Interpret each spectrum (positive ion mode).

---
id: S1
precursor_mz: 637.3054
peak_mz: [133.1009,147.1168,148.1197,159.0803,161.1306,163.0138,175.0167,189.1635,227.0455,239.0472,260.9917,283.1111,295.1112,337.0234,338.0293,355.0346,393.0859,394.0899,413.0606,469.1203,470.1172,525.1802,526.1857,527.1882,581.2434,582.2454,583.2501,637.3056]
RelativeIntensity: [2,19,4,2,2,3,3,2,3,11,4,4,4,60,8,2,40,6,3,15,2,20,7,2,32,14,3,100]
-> Ion formula probably C33H51O8P2+. Elutes at 9.8 min.
Chance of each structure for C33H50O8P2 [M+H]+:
- CC(C)(C)c1ccc(OP2(=O)OCC3(CO2)COP(=O)(Oc2ccc(C(C)(C)C)cc2C(C)(C)C)OC3)c(C(C)(C)C)c1 0.47
- something else 0.53
Peak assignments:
- 147.1168 = C11H15+
- 227.0455 = C10H12O4P+
- 239.0472 = C11H12O4P+
- 260.9917 = C5H11O8P2+
- 337.0234 = C11H15O8P2+
- 393.0859 = C15H23O8P2+
- 469.1203 = C21H27O8P2+ (loss of C12H24)
- 525.1802 = C25H35O8P2+ (loss of C8H16)
- 581.2434 = C29H43O8P2+ (loss of C4H8)
- 637.3056 = precursor

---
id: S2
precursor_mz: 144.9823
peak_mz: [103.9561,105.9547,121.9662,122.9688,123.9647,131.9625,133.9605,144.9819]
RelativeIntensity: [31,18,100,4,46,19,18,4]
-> Likely inorganic or metal-containing ion. Elutes at 9.7 min.

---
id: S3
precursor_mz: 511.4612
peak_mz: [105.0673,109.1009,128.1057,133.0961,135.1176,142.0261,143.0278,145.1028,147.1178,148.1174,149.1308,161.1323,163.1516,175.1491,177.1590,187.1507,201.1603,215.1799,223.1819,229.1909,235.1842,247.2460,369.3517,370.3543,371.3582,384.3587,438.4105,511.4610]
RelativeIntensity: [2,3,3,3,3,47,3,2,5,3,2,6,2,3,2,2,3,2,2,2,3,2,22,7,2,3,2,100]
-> Small ions: 161.1323 C12H17+, 147.1178 C11H15+, 135.1176 C10H15+, 133.0961 C5H13N2O2+, 109.1009 C8H13+. Elutes at 9.0 min.

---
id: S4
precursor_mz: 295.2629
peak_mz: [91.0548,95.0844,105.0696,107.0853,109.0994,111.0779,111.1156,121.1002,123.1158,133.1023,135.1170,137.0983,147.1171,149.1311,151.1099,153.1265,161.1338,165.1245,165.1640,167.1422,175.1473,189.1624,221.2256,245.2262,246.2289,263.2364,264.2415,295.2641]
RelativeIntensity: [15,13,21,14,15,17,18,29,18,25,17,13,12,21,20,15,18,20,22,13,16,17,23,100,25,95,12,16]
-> C19H35O2+; most likely C19H34O2 as [M+H]+. No structure assigned. Elutes at 9.0 min.
Peak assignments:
- 91.0548 = C7H7+
- 105.0696 = C8H9+ (loss of C11H26O2)
- 107.0853 = C8H11+ (loss of C11H24O2)
- 121.1002 = C9H13+ (loss of C10H22O2)
- 123.1158 = C9H15+ (loss of C10H20O2)
- 133.1023 = C10H13+ (loss of C9H22O2)
- 135.1170 = C10H15+ (loss of C9H20O2)
- 147.1171 = C11H15+ (loss of C8H20O2)
- 153.1265 = C10H17O+ (loss of C9H18O)
- 165.1640 = C12H21+ (loss of C7H14O2)
- 167.1422 = C11H19O+ (loss of C8H16O)
- 221.2256 = C16H29+ (loss of C3H6O2)
- 245.2262 = C18H29+ (loss of CH6O2)
- 263.2364 = C18H31O+ (loss of CH4O)
- 295.2641 = precursor

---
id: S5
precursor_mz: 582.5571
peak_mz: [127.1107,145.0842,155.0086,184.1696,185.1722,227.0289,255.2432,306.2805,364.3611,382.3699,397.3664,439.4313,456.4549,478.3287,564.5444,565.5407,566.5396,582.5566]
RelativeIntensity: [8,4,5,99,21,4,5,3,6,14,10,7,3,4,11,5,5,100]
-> Ranked ion formulas (unconfirmed): C35H72N3O3+ (70% of fragment height). Neutral losses: H2O to 564.5444. Elutes at 9.9 min.

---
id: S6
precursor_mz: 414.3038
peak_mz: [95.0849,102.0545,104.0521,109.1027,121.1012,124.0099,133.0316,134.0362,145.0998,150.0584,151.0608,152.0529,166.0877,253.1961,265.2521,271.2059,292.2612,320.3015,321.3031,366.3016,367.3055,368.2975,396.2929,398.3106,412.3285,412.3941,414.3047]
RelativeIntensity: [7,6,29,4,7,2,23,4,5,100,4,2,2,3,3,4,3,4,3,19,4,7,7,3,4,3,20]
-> Tentatively the lipid FA 18:1 amide of methionine (C23H43NO3S, [M+H]+). Elutes at 9.6 min.
Peak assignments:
- 95.0849 = C7H11+
- 102.0545 = C4H8NO2+
- 104.0521 = C4H10NS+
- 121.1012 = C9H13+
- 133.0316 = C5H9O2S+
- 150.0584 = C5H12NO2S+
- 366.3016 = C22H40NO3+ (loss of CH4S)
- 368.2975 = C22H42NOS+ (loss of CH2O2)
- 396.2929 = C23H42NO2S+ (loss of H2O)
- 414.3047 = precursor

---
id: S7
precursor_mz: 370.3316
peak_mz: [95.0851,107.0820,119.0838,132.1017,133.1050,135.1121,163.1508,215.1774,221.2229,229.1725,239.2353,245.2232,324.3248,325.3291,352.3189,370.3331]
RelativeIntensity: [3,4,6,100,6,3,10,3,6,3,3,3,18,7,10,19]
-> Composition C22H44NO3+; not identified further. A better scan would help confirm this. Elutes at 9.9 min.
Peak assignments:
- 132.1017 = C6H14NO2+
- 324.3248 = C21H42NO+ (loss of CH2O2)
- 352.3189 = C22H42NO2+ (loss of H2O)
- 370.3331 = precursor

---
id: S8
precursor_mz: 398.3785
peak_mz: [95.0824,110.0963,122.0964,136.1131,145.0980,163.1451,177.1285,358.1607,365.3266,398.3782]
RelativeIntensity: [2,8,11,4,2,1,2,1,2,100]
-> Tentatively CN=C1C=C2CCC3C(CCC4(C)C(C(C)CCCC(C)C)CCC34)C2(C)CC1 (C28H47N, [M+H]+). Likely class: Steroids and steroid derivatives. Elutes at 9.4 min.
Chance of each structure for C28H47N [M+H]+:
- CN=C1C=C2CCC3C(CCC4(C)C(C(C)CCCC(C)C)CCC34)C2(C)CC1 0.63
- CC(C)CCCC(C)C1CCC2C3CCC4(C#N)CCCCC4(C)C3CCC12C 0.04
- C=C1CCC2(C)C(=CCC3C2CCC2(C)C(C(C)CCCC(C)C)CCC32)N1C 0.03
- something else 0.30
Peak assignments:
- 110.0963 = C7H12N+
- 122.0964 = C8H12N+
- 136.1131 = C9H14N+
- 398.3782 = precursor

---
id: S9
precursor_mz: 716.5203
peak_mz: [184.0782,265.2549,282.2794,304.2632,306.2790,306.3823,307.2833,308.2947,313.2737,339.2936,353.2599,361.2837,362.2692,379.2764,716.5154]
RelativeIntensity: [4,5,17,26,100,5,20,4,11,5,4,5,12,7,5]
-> Tentatively LNAPE 16:0/N-18:2, CCCCCC=CCC=CCCCCCCCC(=O)NCCOP(=O)(O)OCC(O)COC(=O)CCCCCCCCCCCCCCC or a related isomer (C39H74NO8P, [M+H]+). A better scan would help confirm this. Elutes at 9.3 min.
Chance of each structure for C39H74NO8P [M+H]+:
- LNAPE 16:0/N-18:2, CCCCCC=CCC=CCCCCCCCC(=O)NCCOP(=O)(O)OCC(O)COC(=O)CCCCCCCCCCCCCCC 0.63
- CCCCCC=CCC=CCCCCCCCC(=O)NCCOP(=O)(O)OCC(COCCCCCCCCCCCCCC)OC(C)=O 0.06
- CCCCCC=CCC=CCCCCCCCC(=O)NCCOP(=O)(O)OCC(COCCCCCCCCCCC(C)C)OC(=O)CC 0.03
- something else 0.28
Peak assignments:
- 282.2794 = C18H36NO+
- 304.2632 = C20H34NO+
- 306.2790 = C20H36NO+
- 308.2947 = C20H38NO+
- 313.2737 = C19H37O3+
- 362.2692 = C22H36NO3+
- 716.5154 = precursor

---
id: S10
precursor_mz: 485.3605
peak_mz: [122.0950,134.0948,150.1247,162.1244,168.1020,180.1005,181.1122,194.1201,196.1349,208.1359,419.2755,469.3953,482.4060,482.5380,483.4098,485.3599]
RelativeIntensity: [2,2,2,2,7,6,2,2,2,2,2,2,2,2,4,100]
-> Composition C29H50NaO4+; not identified further. This ion alone may not settle the call. Elutes at 9.7 min.

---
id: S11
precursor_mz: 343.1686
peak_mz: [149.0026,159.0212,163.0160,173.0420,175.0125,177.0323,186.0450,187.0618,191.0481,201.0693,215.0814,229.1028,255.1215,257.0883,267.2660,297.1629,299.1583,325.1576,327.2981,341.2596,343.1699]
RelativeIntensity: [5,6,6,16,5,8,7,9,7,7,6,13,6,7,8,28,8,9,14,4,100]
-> Neutral losses: H2O to 325.1576, CH2O2 to 297.1629. Elutes at 9.6 min.

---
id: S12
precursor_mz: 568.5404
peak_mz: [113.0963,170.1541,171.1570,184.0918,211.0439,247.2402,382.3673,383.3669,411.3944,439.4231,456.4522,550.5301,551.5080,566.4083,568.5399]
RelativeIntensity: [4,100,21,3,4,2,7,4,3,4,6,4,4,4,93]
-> Ranked ion formulas (unconfirmed): C34H70N3O3+ (59% of fragment height). Elutes at 9.5 min.

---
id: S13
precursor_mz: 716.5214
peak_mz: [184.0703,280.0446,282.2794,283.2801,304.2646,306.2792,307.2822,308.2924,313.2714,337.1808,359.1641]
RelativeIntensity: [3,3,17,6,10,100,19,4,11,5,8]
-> Tentatively LNAPE 16:0/N-18:2, CCCCCC=CCC=CCCCCCCCC(=O)NCCOP(=O)(O)OCC(O)COC(=O)CCCCCCCCCCCCCCC or a related isomer (C39H74NO8P, [M+H]+). Elutes at 9.4 min.
Chance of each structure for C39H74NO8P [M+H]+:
- LNAPE 16:0/N-18:2, CCCCCC=CCC=CCCCCCCCC(=O)NCCOP(=O)(O)OCC(O)COC(=O)CCCCCCCCCCCCCCC 0.68
- CCCCCC=CCC=CCCCCCCCC(=O)NCCOP(=O)(O)OCC(COCCCCCCCCCCCCCC)OC(C)=O 0.08
- CCCCCC=CCC=CCCCCCCCC(=O)NCCOP(=O)(O)OCC(COCCCCCCCCCCC(C)C)OC(=O)CC 0.04
- something else 0.20
Peak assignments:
- 282.2794 = C18H36NO+
- 304.2646 = C20H34NO+
- 306.2792 = C20H36NO+
- 337.1808 = C22H25O3+

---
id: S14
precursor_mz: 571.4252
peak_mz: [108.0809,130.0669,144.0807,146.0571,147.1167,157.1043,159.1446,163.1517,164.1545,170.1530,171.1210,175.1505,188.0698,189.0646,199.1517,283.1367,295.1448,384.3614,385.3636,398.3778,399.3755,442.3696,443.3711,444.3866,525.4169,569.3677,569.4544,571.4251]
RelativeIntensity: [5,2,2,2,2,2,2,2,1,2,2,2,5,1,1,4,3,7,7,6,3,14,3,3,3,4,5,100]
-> Neutral losses: CH2O2 to 525.4169. Small ions: 147.1167 C11H15+, 144.0807 C10H10N+, 108.0809 C7H10N+. Elutes at 9.7 min.

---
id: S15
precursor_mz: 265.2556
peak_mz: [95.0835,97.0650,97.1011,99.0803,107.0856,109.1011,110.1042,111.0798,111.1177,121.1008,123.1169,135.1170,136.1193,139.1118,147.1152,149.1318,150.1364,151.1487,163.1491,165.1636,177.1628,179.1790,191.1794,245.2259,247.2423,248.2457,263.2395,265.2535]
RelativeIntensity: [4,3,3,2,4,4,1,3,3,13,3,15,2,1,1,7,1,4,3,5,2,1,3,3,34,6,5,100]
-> Not annotated. Elutes at 9.5 min.

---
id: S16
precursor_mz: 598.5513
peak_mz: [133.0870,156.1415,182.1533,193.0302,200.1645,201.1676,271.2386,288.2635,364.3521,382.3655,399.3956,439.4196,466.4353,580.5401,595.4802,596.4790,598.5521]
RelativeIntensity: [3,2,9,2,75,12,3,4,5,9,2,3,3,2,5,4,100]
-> Ion formula probably C35H72N3O4+. Elutes at 9.4 min.
Peak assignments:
- 182.1533 = C11H20NO+
- 200.1645 = C11H22NO2+
- 288.2635 = C15H34N3O2+
- 382.3655 = C24H48NO2+
- 466.4353 = C28H56N3O2+ (loss of C7H16O2)
- 598.5521 = precursor

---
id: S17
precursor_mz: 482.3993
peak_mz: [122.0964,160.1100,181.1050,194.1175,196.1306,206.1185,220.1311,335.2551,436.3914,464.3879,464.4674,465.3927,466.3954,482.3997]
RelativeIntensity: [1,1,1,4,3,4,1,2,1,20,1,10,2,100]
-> Neutral losses: H2O to 464.3879. Small ions: 122.0964 C8H12N+. Elutes at 9.1 min.

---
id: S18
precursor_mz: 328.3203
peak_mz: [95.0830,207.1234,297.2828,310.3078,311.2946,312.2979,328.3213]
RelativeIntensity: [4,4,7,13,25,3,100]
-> Composition C20H42NO2+; not identified further. A better scan would help confirm this. Elutes at 9.6 min.

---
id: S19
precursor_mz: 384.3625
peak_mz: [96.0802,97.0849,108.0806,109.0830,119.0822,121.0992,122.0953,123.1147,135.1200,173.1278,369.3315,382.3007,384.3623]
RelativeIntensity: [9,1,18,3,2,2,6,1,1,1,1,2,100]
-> Ranked ion formulas (unconfirmed): C27H46N+ (45% of fragment height). Under C27H46N+: fragments: 122.0953 C8H12N+, 108.0806 C7H10N+, 96.0802 C6H10N+. Elutes at 9.0 min.

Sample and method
Organism or sample type: Homo sapiens
Acquired on: maXis
Study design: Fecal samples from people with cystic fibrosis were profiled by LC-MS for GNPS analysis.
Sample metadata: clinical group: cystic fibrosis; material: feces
Dataset: CF Fecal study
